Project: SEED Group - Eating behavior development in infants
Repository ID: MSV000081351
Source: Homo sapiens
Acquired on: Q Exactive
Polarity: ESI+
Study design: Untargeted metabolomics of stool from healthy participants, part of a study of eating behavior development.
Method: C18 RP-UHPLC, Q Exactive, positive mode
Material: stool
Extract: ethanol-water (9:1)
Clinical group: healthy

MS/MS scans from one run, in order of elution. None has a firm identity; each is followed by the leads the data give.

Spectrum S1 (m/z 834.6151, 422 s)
strong (>30%): 57.0704 [C4H9+] 71.0858 [C5H11+] 89.0598 [C4H9O2+] 133.0860
medium (5-30%): 59.0496 [C3H7O+] 73.0651 [C4H9O+] 85.1013 [C6H13+] 87.0441 [C4H7O2+] 97.1012 [C7H13+] 117.0910 [C6H13O2+] 177.1122 [C8H17O4+]
weak (<5%): 69.0702 [C5H9+] 257.2475 [C16H33O2+] 447.3472 [C28H47O4+]
Annotation?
C41H88NO15+; most likely C41H84O15 as [M+NH4]+. No structure assigned. Estimated probability 0.82.
Chance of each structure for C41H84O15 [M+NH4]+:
  0.28 CCCCCCCCCCCCCOCCOCCOCCOCCOCCOCCOCCOCCOCCOCCOCCOCCOCCOCCO
  0.06 CC(C)CCCCCCCCCCOCCOCCOCCOCCOCCOCCOCCOCCOCCOCCOCCOCCOCCOCCO
  0.66 none of these

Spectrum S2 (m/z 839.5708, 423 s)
strong (>30%): 71.0858 [C5H11+] 87.0441 [C4H7O2+] 89.0598 [C4H9O2+] 133.0859
medium (5-30%): 57.0704 [C4H9+] 73.0287 [C3H5O2+] 81.0700 [C6H9+] 85.1013 [C6H13+] 93.0699 [C7H9+] 121.0649 [C8H9O+] 177.1122 [C8H17O4+] 247.2052 [C17H27O+] 291.2317 [C19H31O2+] 839.5704 [C41H84NaO15+ precursor]
Identity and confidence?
C41H84NaO15+; most likely C41H84O15 as [M+Na]+. No structure assigned. Another ion of the same compound would help confirm this. Estimated probability 0.77.

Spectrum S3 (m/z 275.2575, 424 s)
strong (>30%): 57.0703 [C4H9+] 71.0858 [C5H11+] 89.0597 107.0702 [C4H11O3+]
medium (5-30%): 69.0705 [C5H9+] 81.0700 [C6H9+] 85.1013 [C6H13+] 95.0855 [C7H11+] 98.9756 99.9876 109.1017 [C8H13+] 116.9858 134.9972 177.0078
Which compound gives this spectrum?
Likely 2-(2-dodecoxyethoxy)ethanol, CCCCCCCCCCCCOCCOCCO or a close isomer (C16H34O3, [M+H]+). Class: Organooxygen compounds. Estimated probability 0.74.
Chance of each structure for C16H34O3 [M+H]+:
  0.74 2-(2-dodecoxyethoxy)ethanol, CCCCCCCCCCCCOCCOCCO
  0.26 none of these

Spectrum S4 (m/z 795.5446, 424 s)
strong (>30%): 71.0858 [C5H11+] 87.0442 [C4H7O2+] 89.0598 [C4H9O2+] 133.0860 795.5450 [C39H80NaO14+ precursor]
medium (5-30%): 57.0704 [C4H9+] 73.0287 [C3H5O2+] 73.0652 [C4H9O+] 85.1013 [C6H13+] 121.0649 [C8H9O+] 131.0704 [C6H11O3+] 177.1127 [C8H17O4+] 247.2058 [C17H27O+] 291.2319 [C19H31O2+]
Annotation?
C39H80NaO14+; most likely C39H80O14 as [M+Na]+. No structure assigned. Another ion of the same compound would help confirm this. Estimated probability 0.82.

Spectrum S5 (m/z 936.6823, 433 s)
strong (>30%): 57.0703 [C4H9+] 71.0858 [C5H11+] 87.0441 [C4H7O2+] 89.0598 [C4H9O2+] 133.0859
medium (5-30%): 73.0650 [C4H9O+] 79.0545 [C6H7+] 81.0700 [C6H9+] 85.1013 [C6H13+] 91.0543 [C7H7+] 93.0699 [C7H9+] 117.0909 [C6H13O2+] 131.0855 [C10H11+] 177.1122 [C8H17O4+]
Annotation?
Ion formula probably C46H98NO17+. Estimated probability 0.56.
Chance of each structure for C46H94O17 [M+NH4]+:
  0.38 CCCCCCCCCCCCCCOCCOCCOCCOCCOCCOCCOCCOCCOCCOCCOCCOCCOCCOCCOCCOCCO
  0.62 none of these

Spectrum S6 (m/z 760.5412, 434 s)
strong (>30%): 71.0859 [C5H11+] 89.0598 [C4H9O2+] 103.0390 [C4H7O3+] 133.0860
medium (5-30%): 57.0704 [C4H9+] 59.0496 [C3H7O+] 73.0651 [C4H9O+] 85.1013 [C6H13+] 87.0441 [C4H7O2+] 103.0754 [C5H11O2+] 117.0909 [C6H13O2+] 147.0652 [C6H11O4+] 177.1124 [C8H17O4+] 255.2321 [C16H31O2+]
Which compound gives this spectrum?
Tentatively CCCCCCCCCCCCCOCCOCCOCCOCCOCCOCCOCCOCCOCCOCCOCCOCC(=O)O or a related isomer (C37H74O14, [M+NH4]+). Estimated probability 0.56.
Chance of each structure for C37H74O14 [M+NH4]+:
  0.56 CCCCCCCCCCCCCOCCOCCOCCOCCOCCOCCOCCOCCOCCOCCOCCOCC(=O)O
  0.44 none of these

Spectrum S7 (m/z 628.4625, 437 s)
strong (>30%): 57.0704 [C4H9+] 71.0858 [C5H11+] 89.0598 [C4H9O2+] 103.0390 [C4H7O3+] 133.0860
medium (5-30%): 59.0496 [C3H7O+] 73.0651 [C4H9O+] 85.1013 [C6H13+] 87.0442 [C4H7O2+] 103.0754 [C5H11O2+] 147.0653 [C6H11O4+] 177.1124 [C8H17O4+] 255.2318 [C16H31O2+] 256.2352
What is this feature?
Tentatively CCCCCCCCCCCCCOCCOCCOCCOCCOCCOCCOCCOCCOCC(=O)O or a related isomer (C31H62O11, [M+NH4]+). Class: Carboxylic acids and derivatives. Estimated probability 0.56.
Chance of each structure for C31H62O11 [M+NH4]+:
  0.56 CCCCCCCCCCCCCOCCOCCOCCOCCOCCOCCOCCOCCOCC(=O)O
  0.44 none of these

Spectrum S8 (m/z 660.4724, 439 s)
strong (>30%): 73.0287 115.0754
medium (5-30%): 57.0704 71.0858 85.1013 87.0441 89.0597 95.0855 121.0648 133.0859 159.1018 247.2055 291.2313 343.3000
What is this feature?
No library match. No confident formula. By mass alone: 159.1018 C8H15O3+, 121.0648 C8H9O+, 115.0754 C6H11O2+, 95.0855 C7H11+, 89.0597 C4H9O2+, 87.0441 C4H7O2+, 85.1013 C6H13+, 73.0287 C3H5O2+, 71.0858 C5H11+, 57.0704 C4H9+. Often a marker: 89.0597 (polyethylene glycol unit); isomers are possible.

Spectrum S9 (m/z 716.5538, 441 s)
strong (>30%): 57.0704 [C4H9+] 71.0858 [C5H11+] 89.0598 [C4H9O2+] 133.0860
medium (5-30%): 59.0497 [C3H7O+] 73.0288 [C3H5O2+] 73.0651 [C4H9O+] 81.0700 [C6H9+] 85.1013 [C6H13+] 87.0442 [C4H7O2+] 93.0699 [C7H9+] 117.0911 [C6H13O2+] 177.1124 [C8H17O4+] 447.3464
Best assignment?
Tentatively CCCCCCCCCCCCCCOCCOCCOCCOCCOCCOCCOCCOCCOCCOCCOCCO or a related isomer (C36H74O12, [M+NH4]+). Estimated probability 0.54.
Chance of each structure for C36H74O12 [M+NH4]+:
  0.54 CCCCCCCCCCCCCCOCCOCCOCCOCCOCCOCCOCCOCCOCCOCCOCCO
  0.46 none of these

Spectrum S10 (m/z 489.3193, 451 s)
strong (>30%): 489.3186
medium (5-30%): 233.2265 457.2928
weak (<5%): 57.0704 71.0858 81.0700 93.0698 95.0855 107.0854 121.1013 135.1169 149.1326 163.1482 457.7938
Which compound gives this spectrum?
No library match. Formula candidates: C29H45O6+ (91% of fragment height). Mass differences fit CH4O to 457.2928. By mass alone: 163.1482 C12H19+, 149.1326 C11H17+, 135.1169 C10H15+, 121.1013 C9H13+, 107.0854 C8H11+, 95.0855 C7H11+, 93.0698 C7H9+, 81.0700 C6H9+, 71.0858 C5H11+, 57.0704 C4H9+.

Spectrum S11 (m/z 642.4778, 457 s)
strong (>30%): 89.0598 [C4H9O2+] 103.0390 [C4H7O3+]
medium (5-30%): 57.0704 [C4H9+] 59.0496 [C3H7O+] 71.0859 [C5H11+] 73.0651 [C4H9O+] 85.1013 [C6H13+] 87.0441 [C4H7O2+] 103.0753 [C5H11O2+] 117.0910 [C6H13O2+] 131.0703 [C6H11O3+] 133.0860 147.0653 [C6H11O4+] 177.1122 [C8H17O4+]
Best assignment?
Tentatively CCCCCCCCCCCCCCOCCOCCOCCOCCOCCOCCOCCOCCOCC(=O)O or a related isomer (C32H64O11, [M+NH4]+). Class: Carboxylic acids and derivatives. Estimated probability 0.52.
Chance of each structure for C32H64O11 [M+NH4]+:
  0.52 CCCCCCCCCCCCCCOCCOCCOCCOCCOCCOCCOCCOCCOCC(=O)O
  0.06 CCCCCCCCCCOCCOCCOCCOCCOCCOCCOCCOCCOCC(=O)OC(C)(C)C
  0.42 none of these

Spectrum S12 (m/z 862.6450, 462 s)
strong (>30%): 57.0704 [C4H9+] 71.0858 [C5H11+] 89.0598 [C4H9O2+] 133.0860
medium (5-30%): 73.0650 [C4H9O+] 81.0701 [C6H9+] 85.1013 [C6H13+] 87.0442 [C4H7O2+] 93.0700 [C7H9+] 95.0855 [C7H11+] 117.0911 [C6H13O2+] 119.0856 [C9H11+] 177.1122 [C8H17O4+] 365.3208 [C27H41+]
Identity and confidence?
Likely CCCCCCCCCCCCCCCOCCOCCOCCOCCOCCOCCOCCOCCOCCOCCOCCOCCOCCOCCO or a close isomer (C43H88O15, [M+NH4]+). Estimated probability 0.70.
Chance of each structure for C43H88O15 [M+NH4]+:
  0.70 CCCCCCCCCCCCCCCOCCOCCOCCOCCOCCOCCOCCOCCOCCOCCOCCOCCOCCOCCO
  0.30 none of these

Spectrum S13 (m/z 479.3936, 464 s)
strong (>30%): 71.0858 [C5H11+] 89.0597 133.0858
medium (5-30%): 57.0703 [C4H9+] 69.0702 [C5H9+] 73.0651 [C4H9O+] 83.0856 [C6H11+] 85.1013 [C6H13+] 97.1010 [C7H13+] 177.1117 269.2470
weak (<5%): 447.3477
Best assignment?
Tentatively 3,6,9,12,15,18-Hexaoxadotriacontan-1-ol, CCCCCCCCCCCCCCOCCOCCOCCOCCOCCOCCO or a related isomer (C26H54O7, [M+H]+). Estimated probability 0.66.
Chance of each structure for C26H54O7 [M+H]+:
  0.66 3,6,9,12,15,18-Hexaoxadotriacontan-1-ol, CCCCCCCCCCCCCCOCCOCCOCCOCCOCCOCCO
  0.34 none of these

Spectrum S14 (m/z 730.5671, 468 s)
strong (>30%): 71.0858 [C5H11+] 89.0597 [C4H9O2+] 133.0859
medium (5-30%): 57.0703 [C4H9+] 59.0495 [C3H7O+] 69.0703 [C5H9+] 73.0650 [C4H9O+] 83.0857 [C6H11+] 85.1013 [C6H13+] 87.0441 [C4H7O2+] 93.0698 [C7H9+] 95.0855 [C7H11+] 117.0910 [C6H13O2+] 177.1121 [C8H17O4+]
Identity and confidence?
Ion formula probably C37H80NO12+. Estimated probability 0.58.
Chance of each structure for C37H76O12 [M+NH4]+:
  0.50 CCCCCCCCCCCCCCCOCCOCCOCCOCCOCCOCCOCCOCCOCCOCCOCCO
  0.50 none of these

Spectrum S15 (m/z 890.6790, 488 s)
strong (>30%): 57.0704 [C4H9+] 71.0858 [C5H11+] 85.1013 [C6H13+] 89.0597 [C4H9O2+] 133.0859
medium (5-30%): 69.0702 [C5H9+] 73.0650 [C4H9O+] 81.0700 [C6H9+] 83.0858 [C6H11+] 87.0441 [C4H7O2+] 95.0855 [C7H11+] 97.1012 [C7H13+] 117.0911 [C6H13O2+] 177.1121 [C8H17O4+]
What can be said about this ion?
Tentatively CCCCCCCCCCCCCCCCCOCCOCCOCCOCCOCCOCCOCCOCCOCCOCCOCCOCCOCCOCCO or a related isomer (C45H92O15, [M+NH4]+). Estimated probability 0.51.

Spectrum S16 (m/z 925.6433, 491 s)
strong (>30%): 67.0546 [C5H7+] 79.0543 [C6H7+] 81.0701 [C6H9+] 87.0441 [C4H7O2+] 89.0597 [C4H9O2+] 93.0698 [C7H9+] 95.0856 [C7H11+] 133.0858
medium (5-30%): 71.0858 [C5H11+] 91.0540 [C7H7+] 105.0700 [C8H9+] 107.0855 [C8H11+] 121.1013 [C9H13+] 131.0856 [C10H11+]
Best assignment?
C46H94NaO16+; most likely C46H94O16 as [M+Na]+. No structure assigned. Another ion of the same compound would help confirm this. Estimated probability 0.87.

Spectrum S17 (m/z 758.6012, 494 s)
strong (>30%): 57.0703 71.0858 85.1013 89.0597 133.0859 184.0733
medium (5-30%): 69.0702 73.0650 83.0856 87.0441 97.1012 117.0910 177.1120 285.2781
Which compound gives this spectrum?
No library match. No confident formula. By mass alone: 117.0910 C6H13O2+, 97.1012 C7H13+, 89.0597 C4H9O2+, 87.0441 C4H7O2+, 85.1013 C6H13+, 83.0856 C6H11+, 73.0650 C4H9O+, 71.0858 C5H11+, 69.0702 C5H9+, 57.0703 C4H9+. Often a marker: 89.0597 (polyethylene glycol unit); isomers are possible.

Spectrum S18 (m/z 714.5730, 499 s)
strong (>30%): 57.0703 [C4H9+] 71.0858 [C5H11+] 85.1013 [C6H13+] 89.0597 133.0858
medium (5-30%): 59.0496 [C3H7O+] 69.0701 [C5H9+] 73.0650 [C4H9O+] 83.0856 [C6H11+] 87.0441 [C4H7O2+] 95.0855 [C7H11+] 97.1011 [C7H13+] 117.0909 [C6H13O2+] 177.1121
What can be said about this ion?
C37H80NO11+; most likely C37H76O11 as [M+NH4]+. No structure assigned. Class: Organooxygen compounds. Estimated probability 0.81.
Chance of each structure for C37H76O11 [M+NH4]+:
  0.43 CCCCCCCCCCCCCOCC(C)OCC(C)OCC(C)OCC(C)OCCOCCOCCOCCOCCOCCO
  0.05 CCCCCCCCCCCCCCOCC(C)OCC(C)OCC(C)OCCOCCOCCOCCOCCOCCOCCO
  0.52 none of these

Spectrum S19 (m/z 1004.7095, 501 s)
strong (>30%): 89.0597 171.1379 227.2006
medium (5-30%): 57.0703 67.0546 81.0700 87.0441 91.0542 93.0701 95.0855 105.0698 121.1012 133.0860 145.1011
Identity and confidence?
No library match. No confident formula. By mass alone: 171.1379 C10H19O2+, 145.1011 C11H13+, 121.1012 C9H13+, 105.0698 C8H9+, 95.0855 C7H11+, 93.0701 C7H9+, 91.0542 C7H7+, 89.0597 C4H9O2+, 87.0441 C4H7O2+, 81.0700 C6H9+, 67.0546 C5H7+, 57.0703 C4H9+. Often a marker: 89.0597 (polyethylene glycol unit); isomers are possible.

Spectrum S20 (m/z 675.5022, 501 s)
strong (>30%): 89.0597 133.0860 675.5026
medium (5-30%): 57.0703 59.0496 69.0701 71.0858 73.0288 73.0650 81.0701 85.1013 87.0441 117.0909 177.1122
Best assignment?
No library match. Formula candidates: C37H71O10+ (100% of fragment height). By mass alone: 117.0909 C6H13O2+, 89.0597 C4H9O2+, 87.0441 C4H7O2+, 85.1013 C6H13+, 81.0701 C6H9+, 73.0650 C4H9O+, 73.0288 C3H5O2+, 71.0858 C5H11+, 69.0701 C5H9+, 59.0496 C3H7O+, 57.0703 C4H9+. Often a marker: 89.0597 (polyethylene glycol unit); isomers are possible.

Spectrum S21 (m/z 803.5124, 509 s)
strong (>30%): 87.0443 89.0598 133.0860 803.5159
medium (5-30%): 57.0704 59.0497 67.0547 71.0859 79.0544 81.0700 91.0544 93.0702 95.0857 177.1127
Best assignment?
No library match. No confident formula. By mass alone: 95.0857 C7H11+, 93.0702 C7H9+, 91.0544 C7H7+, 89.0598 C4H9O2+, 87.0443 C4H7O2+, 81.0700 C6H9+, 79.0544 C6H7+, 71.0859 C5H11+, 67.0547 C5H7+, 59.0497 C3H7O+, 57.0704 C4H9+. Often a marker: 91.0544 (benzyl or tropylium), 89.0598 (polyethylene glycol unit); isomers are possible.

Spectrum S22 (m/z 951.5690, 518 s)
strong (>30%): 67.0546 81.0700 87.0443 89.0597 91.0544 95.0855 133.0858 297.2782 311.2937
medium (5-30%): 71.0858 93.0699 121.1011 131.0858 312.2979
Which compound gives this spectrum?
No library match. No confident formula. By mass alone: 131.0858 C10H11+, 121.1011 C9H13+, 95.0855 C7H11+, 93.0699 C7H9+, 91.0544 C7H7+, 89.0597 C4H9O2+, 87.0443 C4H7O2+, 81.0700 C6H9+, 71.0858 C5H11+, 67.0546 C5H7+. Often a marker: 91.0544 (benzyl or tropylium), 89.0597 (polyethylene glycol unit); isomers are possible.

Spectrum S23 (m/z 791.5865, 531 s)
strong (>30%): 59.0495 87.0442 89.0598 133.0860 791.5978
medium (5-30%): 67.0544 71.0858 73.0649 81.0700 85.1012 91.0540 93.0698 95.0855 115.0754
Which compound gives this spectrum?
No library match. No confident formula. By mass alone: 115.0754 C6H11O2+, 95.0855 C7H11+, 93.0698 C7H9+, 91.0540 C7H7+, 89.0598 C4H9O2+, 87.0442 C4H7O2+, 85.1012 C6H13+, 81.0700 C6H9+, 73.0649 C4H9O+, 71.0858 C5H11+, 67.0544 C5H7+, 59.0495 C3H7O+. Often a marker: 89.0598 (polyethylene glycol unit); isomers are possible.

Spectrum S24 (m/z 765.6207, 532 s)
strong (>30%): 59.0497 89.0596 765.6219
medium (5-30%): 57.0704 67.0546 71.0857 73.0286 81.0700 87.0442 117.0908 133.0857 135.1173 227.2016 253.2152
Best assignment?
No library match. No confident formula. By mass alone: 135.1173 C10H15+, 117.0908 C6H13O2+, 89.0596 C4H9O2+, 87.0442 C4H7O2+, 81.0700 C6H9+, 73.0286 C3H5O2+, 71.0857 C5H11+, 67.0546 C5H7+, 59.0497 C3H7O+, 57.0704 C4H9+. Often a marker: 89.0596 (polyethylene glycol unit); isomers are possible.

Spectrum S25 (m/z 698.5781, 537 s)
strong (>30%): 57.0704 [C4H9+] 71.0857 [C5H11+] 85.1012 [C6H13+] 89.0597 311.2929
medium (5-30%): 59.0497 [C3H7O+] 69.0703 [C5H9+] 73.0651 [C4H9O+] 87.0442 [C4H7O2+] 97.1011 [C7H13+] 117.0909 [C6H13O2+] 133.0861 177.1122 447.3491
Annotation?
Tentatively CCCCCCCCCCCCCCOCC(C)OCC(C)OCC(C)OCC(C)OCC(C)OCCOCCOCCOCCO or a related isomer (C37H76O10, [M+NH4]+). Estimated probability 0.52.

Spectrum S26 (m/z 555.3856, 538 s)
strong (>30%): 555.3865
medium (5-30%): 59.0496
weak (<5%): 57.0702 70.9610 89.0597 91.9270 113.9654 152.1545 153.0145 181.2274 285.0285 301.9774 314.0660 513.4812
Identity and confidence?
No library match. No confident formula. By mass alone: 89.0597 C4H9O2+, 59.0496 C3H7O+, 57.0702 C4H9+. Often a marker: 89.0597 (polyethylene glycol unit); isomers are possible.

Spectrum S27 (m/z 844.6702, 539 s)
strong (>30%): 57.0703 [C4H9+] 71.0857 [C5H11+] 85.1013 [C6H13+] 89.0597
medium (5-30%): 59.0496 [C3H7O+] 69.0702 [C5H9+] 73.0650 [C4H9O+] 83.0857 [C6H11+] 87.0440 [C4H7O2+] 97.1011 [C7H13+] 117.0909 [C6H13O2+] 133.0858 177.1122 447.3465 [C28H47O4+]
What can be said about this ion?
C44H94NO13+; most likely C44H90O13 as [M+NH4]+. No structure assigned. Class: Organooxygen compounds. Estimated probability 0.87.
Chance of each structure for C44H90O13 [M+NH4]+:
  0.05 CCCCCCCCCCCCOCCOCCOCCOCCOCCOCCOCCOCCOCCOCCOCCOCCOCCCCCCCC
  0.05 CCCCCCCCCCCCCCOCC(C)OCC(C)OCC(C)OCC(C)OCC(C)OCC(C)OCCOCCOCCOCCOCCOCCO
  0.90 none of these

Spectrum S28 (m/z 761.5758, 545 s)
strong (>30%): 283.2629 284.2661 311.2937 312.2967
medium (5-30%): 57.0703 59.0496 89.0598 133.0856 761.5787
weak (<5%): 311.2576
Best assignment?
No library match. No confident formula. By mass alone: 89.0598 C4H9O2+, 59.0496 C3H7O+, 57.0703 C4H9+. Often a marker: 89.0598 (polyethylene glycol unit); isomers are possible.
